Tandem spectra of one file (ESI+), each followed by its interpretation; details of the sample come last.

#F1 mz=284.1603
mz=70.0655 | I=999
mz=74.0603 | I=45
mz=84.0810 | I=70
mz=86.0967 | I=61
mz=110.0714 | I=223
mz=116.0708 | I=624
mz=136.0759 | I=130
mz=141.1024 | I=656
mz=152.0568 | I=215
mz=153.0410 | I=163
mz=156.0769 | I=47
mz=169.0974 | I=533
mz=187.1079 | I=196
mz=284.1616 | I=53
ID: [M+H]+ of C13H21N3O4; a weak lead is Pro-Ala-Pro, CC(NC(=O)C1CCCN1)C(=O)N1CCCC1C(=O)O or something close to it. Likely class: Polypeptides. Observed at 0.4 min.
Candidates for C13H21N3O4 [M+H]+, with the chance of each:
  Pro-Ala-Pro, CC(NC(=O)C1CCCN1)C(=O)N1CCCC1C(=O)O: 0.66
  none of these: 0.34
Peak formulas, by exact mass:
  70.0655 = C4H8N+
  74.0603 = C3H8NO+
  84.0810 = C5H10N+
  86.0967 = C5H12N+
  110.0714 = C5H8N3+
  116.0708 = C5H10NO2+
  136.0759 = C8H10NO+
  141.1024 = C7H13N2O+
  156.0769 = C6H10N3O2+
  169.0974 = C8H13N2O2+
  187.1079 = C8H15N2O3+ (C5H7NO lost)
  284.1616 = C13H22N3O4+ (precursor)

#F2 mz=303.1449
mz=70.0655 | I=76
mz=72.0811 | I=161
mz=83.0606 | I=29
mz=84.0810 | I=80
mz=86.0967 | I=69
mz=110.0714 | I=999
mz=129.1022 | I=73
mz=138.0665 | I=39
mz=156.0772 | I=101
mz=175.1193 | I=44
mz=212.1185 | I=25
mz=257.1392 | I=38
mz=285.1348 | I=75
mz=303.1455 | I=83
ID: [M+H]+ of C15H18N4O3; a weak lead is Histidinyl-Phenylalanine, NC(Cc1cnc[nH]1)C(=O)NC(Cc1ccccc1)C(=O)O or something close to it. Observed at 0.4 min.
Candidates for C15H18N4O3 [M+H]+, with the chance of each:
  Histidinyl-Phenylalanine, NC(Cc1cnc[nH]1)C(=O)NC(Cc1ccccc1)C(=O)O: 0.34
  Phe-his, NC(Cc1ccccc1)C(=O)NC(Cc1cnc[nH]1)C(=O)O: 0.05
  none of these: 0.61
Peak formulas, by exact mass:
  70.0655 = C4H8N+
  72.0811 = C4H10N+
  84.0810 = C5H10N+
  86.0967 = C5H12N+
  110.0714 = C5H8N3+
  129.1022 = C6H13N2O+
  156.0772 = C6H10N3O2+
  285.1348 = C15H17N4O2+ (H2O lost)
  303.1455 = C15H19N4O3+ (precursor)

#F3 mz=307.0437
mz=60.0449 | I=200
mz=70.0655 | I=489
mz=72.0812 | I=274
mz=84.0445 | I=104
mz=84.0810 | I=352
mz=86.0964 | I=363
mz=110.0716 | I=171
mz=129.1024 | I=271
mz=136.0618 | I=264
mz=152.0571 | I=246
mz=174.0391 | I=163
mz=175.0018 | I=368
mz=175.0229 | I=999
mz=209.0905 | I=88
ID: Best ion formula, uncertain: C10H12KN4O5+. This ion alone may not settle the call. Observed at 0.4 min.
Peak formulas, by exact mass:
  60.0449 = C2H6NO+
  70.0655 = C4H8N+
  72.0812 = C4H10N+
  84.0445 = C4H6NO+
  84.0810 = C5H10N+
  110.0716 = C5H8N3+
  174.0391 = C6H8NO5+
  175.0018 = C5H4KN4O+

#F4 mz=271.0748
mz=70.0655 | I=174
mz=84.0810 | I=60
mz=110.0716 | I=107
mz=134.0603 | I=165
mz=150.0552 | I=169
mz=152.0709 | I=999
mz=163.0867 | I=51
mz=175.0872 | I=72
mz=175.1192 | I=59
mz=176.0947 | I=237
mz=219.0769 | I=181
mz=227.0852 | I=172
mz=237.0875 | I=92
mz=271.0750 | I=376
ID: Tentatively Cc1ncc(CO)c(C2NC(C(=O)O)CS2)c1O (C11H14N2O4S, [M+H]+). Observed at 0.4 min.
Candidates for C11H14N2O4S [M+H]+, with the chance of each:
  Cc1ncc(CO)c(C2NC(C(=O)O)CS2)c1O: 0.53
  Cc1ncc(CO)c(C=NC(CS)C(=O)O)c1O (in silico): 0.07
  none of these: 0.40
Peak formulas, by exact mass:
  70.0655 = C4H8N+
  84.0810 = C5H10N+
  134.0603 = C8H8NO+
  150.0552 = C8H8NO2+
  152.0709 = C8H10NO2+
  163.0867 = C9H11N2O+
  175.0872 = C10H11N2O+ (CH4O3S lost)
  176.0947 = C10H12N2O+•
  219.0769 = C11H11N2O3+ (H4OS lost)
  227.0852 = C10H15N2O2S+ (CO2 lost)
  237.0875 = C11H13N2O4+ (H2S lost)
  271.0750 = C11H15N2O4S+ (precursor)

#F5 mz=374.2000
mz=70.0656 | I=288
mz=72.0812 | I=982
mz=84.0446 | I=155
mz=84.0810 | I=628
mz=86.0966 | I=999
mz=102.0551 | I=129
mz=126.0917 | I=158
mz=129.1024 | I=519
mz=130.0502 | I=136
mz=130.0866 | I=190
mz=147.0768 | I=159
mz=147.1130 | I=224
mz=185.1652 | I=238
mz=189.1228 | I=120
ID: Fragments with one fitting formula: 147.1130 C6H15N2O2+, 147.0768 C5H11N2O3+, 130.0866 C6H12NO2+, 130.0502 C5H8NO3+, 129.1024 C6H13N2O+, 126.0917 C7H12NO+, 102.0551 C4H8NO2+, 86.0966 C5H12N+, 84.0810 C5H10N+, 84.0446 C4H6NO+, 72.0812 C4H10N+, 70.0656 C4H8N+. Possible markers: 86.0966 (leucine or isoleucine immonium), 84.0810 (lysine or pipecolate immonium), 84.0446 (glutamate or glutamine fragment). Observed at 0.4 min.

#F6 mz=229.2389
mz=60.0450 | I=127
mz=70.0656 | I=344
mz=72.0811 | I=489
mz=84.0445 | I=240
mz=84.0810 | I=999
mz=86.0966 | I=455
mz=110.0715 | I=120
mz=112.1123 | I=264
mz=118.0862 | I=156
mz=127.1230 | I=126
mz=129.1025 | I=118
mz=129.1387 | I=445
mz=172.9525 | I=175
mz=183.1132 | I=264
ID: C12H29N4+; most likely C12H28N4 as [M+H]+. No structure assigned. Likely class: Organonitrogen compounds. Observed at 0.4 min.
Candidates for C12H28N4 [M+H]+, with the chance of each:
  CC=NCCCNCCCCNCCCN: 0.10
  1,4,8,13-tetrazacyclohexadecane, C1CCNCCCNCCNCCCNC1: 0.07
  none of these: 0.83
Peak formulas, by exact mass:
  70.0656 = C4H8N+
  72.0811 = C4H10N+
  84.0810 = C5H10N+
  86.0966 = C5H12N+
  112.1123 = C7H14N+
  127.1230 = C7H15N2+
  129.1387 = C7H17N2+

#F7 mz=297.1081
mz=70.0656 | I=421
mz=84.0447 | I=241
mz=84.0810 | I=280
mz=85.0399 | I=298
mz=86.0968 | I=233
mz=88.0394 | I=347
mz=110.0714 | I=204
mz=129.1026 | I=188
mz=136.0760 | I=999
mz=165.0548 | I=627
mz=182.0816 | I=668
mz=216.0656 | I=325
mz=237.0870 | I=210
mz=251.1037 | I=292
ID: [M+H]+ of C13H16N2O6; probably Aspartyltyrosine, NC(CC(=O)O)C(=O)NC(Cc1ccc(O)cc1)C(=O)O or a near isomer. Likely class: Carboxylic acids and derivatives. Observed at 0.4 min.
Candidates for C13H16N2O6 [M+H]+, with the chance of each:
  Aspartyltyrosine, NC(CC(=O)O)C(=O)NC(Cc1ccc(O)cc1)C(=O)O: 0.76
  NC(CC(=O)NC(Cc1ccc(O)cc1)C(=O)O)C(=O)O: 0.03
  none of these: 0.21
Peak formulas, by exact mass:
  70.0656 = C4H8N+
  84.0447 = C4H6NO+
  84.0810 = C5H10N+
  85.0399 = C3H5N2O+
  86.0968 = C5H12N+
  88.0394 = C3H6NO2+
  129.1026 = C6H13N2O+
  136.0760 = C8H10NO+
  165.0548 = C9H9O3+
  182.0816 = C9H12NO3+
  216.0656 = C12H10NO3+ (CH7NO3 lost)
  237.0870 = C11H13N2O4+ (C2H4O2 lost)
  251.1037 = C12H15N2O4+ (CH2O2 lost)

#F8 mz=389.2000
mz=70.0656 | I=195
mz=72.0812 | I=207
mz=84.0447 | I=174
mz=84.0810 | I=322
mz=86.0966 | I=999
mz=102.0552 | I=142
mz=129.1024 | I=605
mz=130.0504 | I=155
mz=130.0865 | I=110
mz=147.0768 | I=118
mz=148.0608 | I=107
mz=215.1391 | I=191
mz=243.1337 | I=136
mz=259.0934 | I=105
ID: Fragments with one fitting formula: 148.0608 C5H10NO4+, 147.0768 C5H11N2O3+, 130.0865 C6H12NO2+, 130.0504 C5H8NO3+, 129.1024 C6H13N2O+, 102.0552 C4H8NO2+, 86.0966 C5H12N+, 84.0810 C5H10N+, 84.0447 C4H6NO+, 72.0812 C4H10N+, 70.0656 C4H8N+. Possible markers: 86.0966 (leucine or isoleucine immonium), 84.0810 (lysine or pipecolate immonium), 84.0447 (glutamate or glutamine fragment). Observed at 0.4 min.

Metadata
Sample origin: Mus musculus
Mass spectrometer: Q Exactive
Method: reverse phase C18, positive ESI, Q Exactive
Extract: methanol-water (1:1)
Project: ABX 3D Mouse Plates 1-16
MassIVE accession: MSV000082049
